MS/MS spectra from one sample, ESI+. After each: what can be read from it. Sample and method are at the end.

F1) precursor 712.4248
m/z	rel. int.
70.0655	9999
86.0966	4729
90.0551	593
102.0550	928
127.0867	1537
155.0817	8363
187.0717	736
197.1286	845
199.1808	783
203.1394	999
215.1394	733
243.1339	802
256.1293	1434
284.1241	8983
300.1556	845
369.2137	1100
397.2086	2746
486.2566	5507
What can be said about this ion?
C33H58N7O10+; most likely C33H57N7O10 as [M+H]+. No structure assigned. Confidence 0.86. Retention time: 185 s.
Assigned peaks: 70.0655 C4H8N+ | 86.0966 C5H12N+ | 90.0551 C3H8NO2+ | 102.0550 C4H8NO2+ | 127.0867 C6H11N2O+ | 155.0817 C7H11N2O2+ | 187.0717 C7H11N2O4+ | 197.1286 C10H17N2O2+ | 199.1808 C11H23N2O+ | 203.1394 C9H19N2O3+ | 215.1394 C10H19N2O3+ | 243.1339 C11H19N2O4+ | 256.1293 C11H18N3O4+ | 284.1241 C12H18N3O5+ | 300.1556 C13H22N3O5+ | 486.2566 C21H36N5O8+

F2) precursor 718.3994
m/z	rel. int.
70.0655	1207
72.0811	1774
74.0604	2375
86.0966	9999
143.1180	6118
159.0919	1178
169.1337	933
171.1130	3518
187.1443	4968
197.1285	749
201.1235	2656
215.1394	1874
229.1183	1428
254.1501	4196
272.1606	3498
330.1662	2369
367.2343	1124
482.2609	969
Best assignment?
Ion formula probably C31H56N7O12+. Confidence 0.58. Retention time: 185 s.
Assigned peaks: 70.0655 C4H8N+ | 72.0811 C4H10N+ | 74.0604 C3H8NO+ | 86.0966 C5H12N+ | 143.1180 C7H15N2O+ | 159.0919 C10H11N2+ | 169.1337 C9H17N2O+ | 171.1130 C8H15N2O2+ | 187.1443 C9H19N2O2+ | 197.1285 C10H17N2O2+ | 201.1235 C9H17N2O3+ | 215.1394 C10H19N2O3+ | 229.1183 C10H17N2O4+ | 254.1501 C12H20N3O3+ | 272.1606 C12H22N3O4+ | 330.1662 C14H24N3O6+

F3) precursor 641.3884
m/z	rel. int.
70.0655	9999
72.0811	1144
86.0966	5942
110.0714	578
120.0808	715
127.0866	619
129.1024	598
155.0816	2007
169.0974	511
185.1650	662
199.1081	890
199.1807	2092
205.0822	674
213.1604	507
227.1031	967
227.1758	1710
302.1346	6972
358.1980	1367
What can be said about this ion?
Ion formula probably C30H53N6O9+. Likely class: Polypeptides. Confidence 0.69. Retention time: 186 s.
Assigned peaks: 70.0655 C4H8N+ | 72.0811 C4H10N+ | 86.0966 C5H12N+ | 110.0714 C5H8N3+ | 120.0808 C8H10N+ | 127.0866 C6H11N2O+ | 155.0816 C7H11N2O2+ | 169.0974 C8H13N2O2+ | 185.1650 C10H21N2O+ | 199.1081 C9H15N2O3+ | 199.1807 C11H23N2O+ | 205.0822 C7H13N2O5+ | 213.1604 C11H21N2O2+ | 227.1031 C10H15N2O4+ | 227.1758 C12H23N2O2+ | 302.1346 C12H20N3O6+ | 358.1980 C16H28N3O6+

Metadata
Organism: Mus musculus
Instrument: Q Exactive
Method: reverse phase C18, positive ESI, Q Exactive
Material: duodenum
Extract: methanol-water (1:1)
Title: ABX 3D Mouse Plates 1-16
